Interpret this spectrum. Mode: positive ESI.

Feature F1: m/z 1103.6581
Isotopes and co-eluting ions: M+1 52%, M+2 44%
279.0388 = 5 C10H12KN2O5+ / 464.1078 = 6 / 542.2979 = 9 / 900.5765 = 22 / 1103.6565 = 999 C54H100KN2O18+ precursor
Call: [M+K]+ of C54H100N2O18; a weak lead is CCCCCCCCCCCCCC=CC(O)C(COC1OC(CO)C(OC2OC(CO)C(O)C(OC3OC(CO)C(O)C(O)C3NC(C)=O)C2O)C(O)C1O)NC(=O)CCCCCCCCCCCCCCC or something close to it. Likely class: Sphingolipids. This ion alone may not settle the call. (p = 0.52). Retention time: 8.8 min. Collision energy 25.

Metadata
Organism or sample type: Homo sapiens
Acquired on: ABI Sciex 6600 TripleTOF
Sample metadata: strain: PLC/PRF/5 (PLC) hepatocellular carcinoma cell line; genotype: circLARP2 knockout; material: Cultured cells; chromatography: HILIC; ACQUITY UPLC BEH Amide (100 x 2.1mm,1.7um)
Dataset: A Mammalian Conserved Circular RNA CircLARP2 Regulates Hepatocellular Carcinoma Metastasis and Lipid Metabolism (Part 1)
